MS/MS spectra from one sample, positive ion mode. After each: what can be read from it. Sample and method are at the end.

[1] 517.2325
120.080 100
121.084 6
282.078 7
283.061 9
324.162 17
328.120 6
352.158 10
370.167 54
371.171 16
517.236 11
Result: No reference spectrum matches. Candidate ion formulas, none certain: C27H37N2O6S+ (score 0.36, explains 97%); C23H37N2O11+ (score 0.12, explains 97%); C30H33N2O6+ (score 0.11, explains 97%). Retention time: 486 s.

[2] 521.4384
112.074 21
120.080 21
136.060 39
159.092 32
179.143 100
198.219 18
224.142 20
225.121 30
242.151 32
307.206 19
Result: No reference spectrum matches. Formula: undetermined. Retention time: 495 s.

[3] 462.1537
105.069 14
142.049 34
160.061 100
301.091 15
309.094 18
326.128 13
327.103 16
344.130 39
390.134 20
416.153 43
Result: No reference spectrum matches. Candidate ion formulas, none certain: C23H28NO7S+ (score 0.18, explains 100%). Retention time: 502 s.

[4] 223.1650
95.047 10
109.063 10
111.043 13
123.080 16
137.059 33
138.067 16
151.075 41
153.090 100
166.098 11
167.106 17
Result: C14H23O2+; most likely C14H22O2 as [M+H]+. No structure assigned. Retention time: 515 s.
Peak formulas, by exact mass: 95.047 C6H7O+ (C8H16O lost) | 109.063 C7H9O+ (C7H14O lost) | 111.043 C6H7O2+ (C8H16 lost) | 123.080 C8H11O+ (C6H12O lost) | 137.059 C8H9O2+ (C6H14 lost) | 151.075 C9H11O2+ (C5H12 lost) | 153.090 C9H13O2+ (C5H10 lost) | 167.106 C10H15O2+ (C4H8 lost)

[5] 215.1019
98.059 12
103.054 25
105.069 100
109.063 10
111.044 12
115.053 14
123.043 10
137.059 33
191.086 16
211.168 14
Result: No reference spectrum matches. Candidate ion formulas, none certain: C9H15N2O4+ (score 0.22, explains 72%). Retention time: 526 s.

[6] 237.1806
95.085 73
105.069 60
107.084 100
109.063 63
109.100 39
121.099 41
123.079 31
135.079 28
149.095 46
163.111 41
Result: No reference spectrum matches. Candidate ion formulas, none certain: C15H25O2+ (score 0.34, explains 93%). Retention time: 535 s.

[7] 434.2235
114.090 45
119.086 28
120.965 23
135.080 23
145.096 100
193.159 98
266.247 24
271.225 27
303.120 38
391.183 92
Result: Composition C18H38NNaO7P+; not identified further. Class: Glycerophospholipids. This scan alone may not settle the call. Retention time: 538 s.
Peak formulas, by exact mass: 114.090 C6H12NO+ | 119.086 C9H11+ | 135.080 C9H11O+ | 193.159 C13H21O+ | 266.247 C17H32NO+ (CH6NaO6P lost) | 271.225 C16H31O3+ (C2H7NNaO4P lost) | 391.183 C16H33NaO7P+ (C2H5N lost)

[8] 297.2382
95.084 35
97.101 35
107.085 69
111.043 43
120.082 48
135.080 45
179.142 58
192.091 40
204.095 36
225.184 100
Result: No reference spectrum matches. Formula: undetermined. Small ions: 97.101 C7H13+. Retention time: 546 s.

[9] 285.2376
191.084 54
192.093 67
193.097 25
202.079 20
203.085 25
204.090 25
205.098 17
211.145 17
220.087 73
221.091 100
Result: Composition C17H33O3+; not identified further. Possibly formed in the source. Much of the strong signal is not assigned to this ion. Retention time: 553 s.

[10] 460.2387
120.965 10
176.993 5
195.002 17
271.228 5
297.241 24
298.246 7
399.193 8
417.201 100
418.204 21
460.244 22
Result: C20H40NNaO7P+; most likely C20H40NO7P as [M+Na]+. No structure assigned. Retention time: 556 s.
Peak formulas, by exact mass: 399.193 C18H33NaO6P+ (C2H7NO lost) | 417.201 C18H35NaO7P+ (C2H5N lost) | 460.244 C20H40NNaO7P+ (precursor)

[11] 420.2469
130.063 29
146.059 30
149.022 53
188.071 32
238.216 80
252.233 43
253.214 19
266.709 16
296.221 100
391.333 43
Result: Tentatively the lipid LPE 15:1 (C20H40NO7P, [M+H-H2O]+). This ion alone may not settle the call. Retention time: 557 s.
Peak formulas, by exact mass: 130.063 C9H8N+ | 146.059 C9H8NO+ | 149.022 C8H5O3+ | 188.071 C11H10NO2+ | 238.216 C15H28NO+ (C5H11O5P lost) | 252.233 C16H30NO+ (C4H9O5P lost) | 253.214 C16H29O2+ (C4H10NO4P lost) | 296.221 C17H30NO3+ (C3H9O3P lost)

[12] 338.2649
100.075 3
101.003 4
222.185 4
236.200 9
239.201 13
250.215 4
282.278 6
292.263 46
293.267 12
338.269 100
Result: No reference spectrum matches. Candidate ion formulas, none certain: C20H36NO3+ (score 0.88, explains 93%). The first would be C20H35NO3 as [M+H]+. Assuming C20H36NO3+: main product ions: 292.263 C19H34NO+, 282.278 C18H36NO+, 250.215 C16H28NO+, 239.201 C15H27O2+, 236.200 C15H26NO+, 222.185 C14H24NO+, 100.075 C5H10NO+. Retention time: 565 s.

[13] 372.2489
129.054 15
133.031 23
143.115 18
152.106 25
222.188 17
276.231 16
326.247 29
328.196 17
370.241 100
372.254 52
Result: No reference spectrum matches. Formula: undetermined. Mass differences fit CH2O2 to 326.247. Retention time: 566 s.

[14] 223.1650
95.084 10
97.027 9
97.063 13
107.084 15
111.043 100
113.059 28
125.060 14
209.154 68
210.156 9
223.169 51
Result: Best ion formula, uncertain: C14H23O2+. Retention time: 570 s.
Peak formulas, by exact mass: 95.084 C7H11+ (C7H12O2 lost) | 97.027 C5H5O2+ (C9H18 lost) | 97.063 C6H9O+ (C8H14O lost) | 107.084 C8H11+ (C6H12O2 lost) | 111.043 C6H7O2+ (C8H16 lost) | 113.059 C6H9O2+ (C8H14 lost) | 125.060 C7H9O2+ (C7H14 lost) | 209.154 C13H21O2+ (CH2 lost) | 223.169 C14H23O2+ (precursor)

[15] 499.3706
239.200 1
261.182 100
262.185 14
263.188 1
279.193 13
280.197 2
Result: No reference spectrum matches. Candidate ion formulas, none certain: C27H51N2O6+ (score 0.26, explains 100%). Retention time: 574 s.

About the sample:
Organism: Photorhabdus or Xenorhabdus
Instrument: impact
Preparation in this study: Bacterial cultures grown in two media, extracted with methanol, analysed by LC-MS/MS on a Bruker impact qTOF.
Extract: methanol
Material: bacterial culture extract
Method: Bruker impact qTOF LC-MS/MS
Dataset: PhotoXeno Thai screen
Keywords: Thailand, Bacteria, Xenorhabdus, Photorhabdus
